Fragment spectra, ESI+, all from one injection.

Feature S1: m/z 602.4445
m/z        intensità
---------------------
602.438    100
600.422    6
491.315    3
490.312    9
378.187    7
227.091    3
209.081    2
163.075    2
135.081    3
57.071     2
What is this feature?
By mass alone: 135.081 C9H11O+, 57.071 C4H9+. Observed at 234 s.

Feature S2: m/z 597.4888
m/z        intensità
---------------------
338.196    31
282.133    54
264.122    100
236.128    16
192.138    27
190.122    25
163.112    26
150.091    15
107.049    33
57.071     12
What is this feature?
The ion is C39H65O4+. This scan alone may not settle the call. Some main peaks are unassigned, so the spectrum may be mixed. Observed at 235 s.

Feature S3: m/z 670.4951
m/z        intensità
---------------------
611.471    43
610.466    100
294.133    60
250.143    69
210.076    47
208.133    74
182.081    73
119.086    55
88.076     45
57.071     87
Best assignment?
By mass alone: 119.086 C9H11+, 88.076 C4H10NO+, 57.071 C4H9+. Observed at 235 s.

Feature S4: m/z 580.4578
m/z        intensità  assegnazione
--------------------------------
282.133    52         C14H20NO5+
265.126    14
264.123    100        C14H18NO4+
192.138    25         C12H18NO+
190.122    23         C12H16NO+
163.111    24         C11H15O+
150.091    16         C9H12NO+
107.049    47         C7H7O+
71.086     14         C5H11+
57.071     17         C4H9+
Identity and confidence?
Tentative composition C34H62NO6+. (p = 0.76). Observed at 236 s.

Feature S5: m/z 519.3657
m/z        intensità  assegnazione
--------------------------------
519.365    100        precursor
407.240    4          C21H36NaO6+
295.114    1          C13H20NaO6+
230.001    1
229.000    2
222.039    2
109.101    1          C8H13+
81.070     1          C6H9+
71.086     1          C5H11+
57.070     2          C4H9+
Best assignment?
Tentative composition C29H52NaO6+. (p = 0.79). Observed at 236 s.

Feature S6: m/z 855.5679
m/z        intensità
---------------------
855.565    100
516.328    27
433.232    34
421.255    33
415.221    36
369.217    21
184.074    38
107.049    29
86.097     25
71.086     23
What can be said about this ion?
Tentative composition C48H82NNaO8P+. What was isolated is the M+1 isotope of that ion. (p = 0.53). Observed at 236 s.

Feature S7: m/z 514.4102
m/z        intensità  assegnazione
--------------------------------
512.505    21
255.122    43         C13H19O5+
199.060    48         C9H11O5+
181.049    100        C9H9O4+
153.054    27         C8H9O3+
109.065    95         C7H9O+
81.070     23         C6H9+
79.055     38         C6H7+
71.086     22         C5H11+
57.071     30         C4H9+
Identity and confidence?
Tentative composition C29H56NO6+. This ion alone may not settle the call. (p = 0.77). Observed at 237 s.

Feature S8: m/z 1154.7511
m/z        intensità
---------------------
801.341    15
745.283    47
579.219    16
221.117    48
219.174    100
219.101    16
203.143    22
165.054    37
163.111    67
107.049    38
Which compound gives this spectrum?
By mass alone: 107.049 C7H7O+. Observed at 238 s.

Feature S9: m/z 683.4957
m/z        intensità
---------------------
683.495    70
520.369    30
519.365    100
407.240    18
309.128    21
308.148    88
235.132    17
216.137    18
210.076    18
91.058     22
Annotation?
No confident match or formula. Observed at 238 s.

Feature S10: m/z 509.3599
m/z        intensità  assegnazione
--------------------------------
509.359    100        precursor
507.365    2
398.238    1
397.233    11         C23H34NaO4+
285.108    2
89.060     1
57.071     1          C4H9+
What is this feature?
Ion C31H50NaO4+, likely [M+Na]+ of C31H50O4; structure open. This ion alone may not settle the call. (p = 0.81). Observed at 238 s.

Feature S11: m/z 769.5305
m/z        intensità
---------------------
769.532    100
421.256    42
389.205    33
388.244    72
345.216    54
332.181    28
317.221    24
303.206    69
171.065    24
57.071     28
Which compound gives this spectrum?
By mass alone: 57.071 C4H9+. Observed at 239 s.

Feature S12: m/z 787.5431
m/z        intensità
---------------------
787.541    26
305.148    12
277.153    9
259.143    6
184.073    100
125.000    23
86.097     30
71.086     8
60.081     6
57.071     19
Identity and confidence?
By mass alone: 86.097 C5H12N+, 71.086 C5H11+, 60.081 C3H10N+, 57.071 C4H9+. Observed at 239 s.

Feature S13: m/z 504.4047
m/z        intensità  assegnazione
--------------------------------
375.255    19         C23H35O4+
329.246    23         C22H33O2+
245.117    100        C15H17O3+
217.122    50         C14H17O2+
199.112    66         C14H15O+
181.101    28         C14H13+
157.101    49         C12H13+
143.086    20         C11H11+
71.086     29         C5H11+
57.071     30         C4H9+
What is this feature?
Ion C31H54NO4+, likely [M+NH4]+ of C31H50O4; structure open. (p = 0.85). Observed at 239 s.

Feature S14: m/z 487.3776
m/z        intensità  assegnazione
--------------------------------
245.117    100        C15H17O3+
217.122    53         C14H17O2+
199.112    81         C14H15O+
181.101    41         C14H13+
171.117    17         C13H15+
157.101    51         C12H13+
155.085    26         C12H11+
143.085    20         C11H11+
71.086     28         C5H11+
57.071     33         C4H9+
What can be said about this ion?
Tentative composition C31H51O4+. (p = 0.78). Observed at 239 s.

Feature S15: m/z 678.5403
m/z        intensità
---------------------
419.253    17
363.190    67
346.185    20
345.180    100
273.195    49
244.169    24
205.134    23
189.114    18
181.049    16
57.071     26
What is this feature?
By mass alone: 57.071 C4H9+. Observed at 240 s.

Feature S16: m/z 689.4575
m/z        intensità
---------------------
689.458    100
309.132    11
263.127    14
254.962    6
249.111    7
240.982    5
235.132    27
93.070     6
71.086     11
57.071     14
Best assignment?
By mass alone: 93.070 C7H9+, 71.086 C5H11+, 57.071 C4H9+. Observed at 240 s.

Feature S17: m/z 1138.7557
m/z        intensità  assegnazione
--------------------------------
731.412    23         C44H59O9+
729.288    32         C41H45O12+
675.350    22         C40H51O9+
619.288    21
563.226    36
219.174    99         C15H23O+
203.143    20         C14H19O+
163.111    100        C11H15O+
149.059    19         C9H9O2+
107.049    56         C7H7O+
Which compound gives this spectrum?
Tentative composition C69H104NO12+. (p = 0.55). Observed at 240 s.
Candidates for C69H100O12 [M+NH4]+, with the chance of each: CC(C)(C)c1cc(CCC(=O)OC(OC(=O)CCc2cc(C(C)(C)C)c(O)c(C(C)(C)C)c2)(OC(=O)CCc2cc(C(C)(C)C)c(O)c(C(C)(C)C)c2)OC(=O)CCc2cc(C(C)(C)C)c(O)c(C(C)(C)C)c2)cc(C(C)(C)C)c1O, p=11% | CC(C)(C)c1cc(CCC(=O)OCC(COC(=O)CCc2cc(C(C)(C)C)c(O)c(C(C)(C)C)c2)(COC(=O)CCc2cc(C(C)(C)C)c(O)c(C(C)(C)C)c2)COC(=O)CCc2cc(C(C)(C)C)c(O)c(C(C)(C)C)c2)ccc1O, p=9% | not listed, p=80%

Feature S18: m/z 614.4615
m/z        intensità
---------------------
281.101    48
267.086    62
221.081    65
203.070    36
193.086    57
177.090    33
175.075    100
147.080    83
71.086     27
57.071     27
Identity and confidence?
By mass alone: 71.086 C5H11+, 57.071 C4H9+. Observed at 240 s.

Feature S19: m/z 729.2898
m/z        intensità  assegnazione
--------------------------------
727.516    5
564.229    8
563.227    18         C32H35O9+
415.174    5          C23H27O7+
163.112    23         C11H15O+
147.080    5          C10H11O+
121.065    5          C8H9O+
108.052    6
107.049    100        C7H7O+
83.050     13         C5H7O+
What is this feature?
Tentatively O=C(CCc1ccc(O)cc1)OCC(COC(=O)CCc1ccc(O)cc1)(COC(=O)CCc1ccc(O)cc1)COC(=O)CCc1ccc(O)cc1 (C41H44O12, [M+H]+). (p = 0.66). Observed at 242 s.
Candidates for C41H44O12 [M+H]+, with the chance of each: O=C(CCc1ccc(O)cc1)OCC(COC(=O)CCc1ccc(O)cc1)(COC(=O)CCc1ccc(O)cc1)COC(=O)CCc1ccc(O)cc1, p=66% | not listed, p=34%

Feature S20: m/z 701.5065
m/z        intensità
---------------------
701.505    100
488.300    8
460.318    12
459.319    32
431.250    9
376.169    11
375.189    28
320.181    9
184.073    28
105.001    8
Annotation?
No annotation. Observed at 242 s.

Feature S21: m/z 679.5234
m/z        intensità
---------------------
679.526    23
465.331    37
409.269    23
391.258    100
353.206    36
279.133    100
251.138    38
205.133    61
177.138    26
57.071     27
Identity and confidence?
By mass alone: 57.071 C4H9+. Observed at 242 s.

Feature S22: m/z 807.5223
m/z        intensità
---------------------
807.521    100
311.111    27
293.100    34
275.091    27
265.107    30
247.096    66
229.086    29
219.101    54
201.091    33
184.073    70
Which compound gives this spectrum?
Not annotated. Observed at 242 s.

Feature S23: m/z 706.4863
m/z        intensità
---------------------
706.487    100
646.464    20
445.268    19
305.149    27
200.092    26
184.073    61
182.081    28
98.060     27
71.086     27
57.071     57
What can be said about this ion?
Mass differences fit C2H4O2 to 646.464. By mass alone: 98.060 C5H8NO+, 71.086 C5H11+, 57.071 C4H9+. Observed at 243 s.

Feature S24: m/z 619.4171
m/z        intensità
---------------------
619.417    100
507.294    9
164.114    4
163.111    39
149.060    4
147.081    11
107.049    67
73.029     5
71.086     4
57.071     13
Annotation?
Ranked ion formulas (unconfirmed): C31H59N2O10+ (score 0.25, explains 84%). By mass alone: 107.049 C7H7O+, 73.029 C3H5O2+, 71.086 C5H11+, 57.071 C4H9+. Observed at 243 s.

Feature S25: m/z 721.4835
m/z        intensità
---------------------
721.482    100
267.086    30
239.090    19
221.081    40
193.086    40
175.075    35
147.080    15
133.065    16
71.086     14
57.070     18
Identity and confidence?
By mass alone: 71.086 C5H11+, 57.070 C4H9+. Observed at 244 s.

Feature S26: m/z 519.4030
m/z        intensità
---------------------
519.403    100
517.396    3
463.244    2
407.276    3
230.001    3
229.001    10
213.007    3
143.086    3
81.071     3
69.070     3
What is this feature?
By mass alone: 143.086 C11H11+, 81.071 C6H9+, 69.070 C5H9+. Observed at 244 s.

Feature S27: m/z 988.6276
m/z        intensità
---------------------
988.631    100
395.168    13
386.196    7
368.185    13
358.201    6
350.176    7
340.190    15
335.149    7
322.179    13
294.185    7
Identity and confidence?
No annotation. Observed at 246 s.

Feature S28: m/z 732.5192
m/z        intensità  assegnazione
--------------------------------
328.234    7
327.231    38         C22H31O2+
255.210    17         C19H27+
185.132    15         C14H17+
174.136    12
173.132    100        C13H17+
143.085    5          C11H11+
131.085    23         C10H11+
87.044     4          C4H7O2+
Identity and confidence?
Tentatively CC(C)c1ccc2c(c1)CCC1C(C)(C(=O)OCCOCCOCCOC(=O)C3(C)CCCC4(C)c5ccc(C(C)C)cc5CCC34)CCCC21C (C46H66O6, [M+NH4]+). (p = 0.64). Observed at 246 s.
Candidates for C46H66O6 [M+NH4]+, with the chance of each: CC(C)c1ccc2c(c1)CCC1C(C)(C(=O)OCCOCCOCCOC(=O)C3(C)CCCC4(C)c5ccc(C(C)C)cc5CCC34)CCCC21C, p=64% | not listed, p=36%

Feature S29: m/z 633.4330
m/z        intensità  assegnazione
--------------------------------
633.432    100        precursor
522.312    2
521.308    8          C27H46NaO8+
465.246    1          C23H38NaO8+
410.185    1
409.183    5          C19H30NaO8+
295.889    1
72.897     1
71.086     1          C5H11+
67.055     1          C5H7+
What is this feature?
Tentative composition C35H62NaO8+. (p = 0.89). Observed at 246 s.

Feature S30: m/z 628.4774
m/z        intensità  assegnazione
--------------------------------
313.127    26         C15H21O7+
295.117    39         C15H19O6+
239.054    96         C11H11O6+
221.044    35         C11H9O5+
193.049    32         C10H9O4+
149.060    100        C9H9O2+
147.044    22         C9H7O2+
125.023    30         C6H5O3+
71.086     24         C5H11+
57.071     25         C4H9+
Identity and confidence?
Ion C35H66NO8+, likely [M+NH4]+ of C35H62O8; structure open. (p = 0.80). Observed at 246 s.

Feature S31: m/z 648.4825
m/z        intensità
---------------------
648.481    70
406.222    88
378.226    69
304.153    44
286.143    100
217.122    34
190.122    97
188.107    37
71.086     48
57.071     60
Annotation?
By mass alone: 71.086 C5H11+, 57.071 C4H9+. Observed at 247 s.

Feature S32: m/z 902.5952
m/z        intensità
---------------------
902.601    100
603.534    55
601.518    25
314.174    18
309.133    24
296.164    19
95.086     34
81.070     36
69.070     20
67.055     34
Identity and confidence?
By mass alone: 95.086 C7H11+, 81.070 C6H9+, 69.070 C5H9+, 67.055 C5H7+. Observed at 248 s.

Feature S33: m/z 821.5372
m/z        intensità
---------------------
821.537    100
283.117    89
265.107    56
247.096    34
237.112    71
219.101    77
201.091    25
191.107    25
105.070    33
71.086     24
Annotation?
By mass alone: 105.070 C8H9+, 71.086 C5H11+. Observed at 248 s.

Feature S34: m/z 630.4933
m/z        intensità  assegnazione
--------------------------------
297.132    54         C15H21O6+
241.070    100        C11H13O6+
223.060    27         C11H11O5+
195.065    56         C10H11O4+
169.049    35         C8H9O4+
167.070    36         C9H11O3+
151.075    36         C9H11O2+
149.059    24         C9H9O2+
123.080    33         C8H11O+
121.065    24         C8H9O+
What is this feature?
Ion C35H68NO8+, likely [M+NH4]+ of C35H64O8; structure open. (p = 0.77). Observed at 249 s.

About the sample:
Acquired on: Q Exactive Plus
Study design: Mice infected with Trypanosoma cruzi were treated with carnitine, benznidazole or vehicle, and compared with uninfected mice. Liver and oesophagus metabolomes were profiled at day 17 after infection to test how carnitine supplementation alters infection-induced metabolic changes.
Run type: blank
Method: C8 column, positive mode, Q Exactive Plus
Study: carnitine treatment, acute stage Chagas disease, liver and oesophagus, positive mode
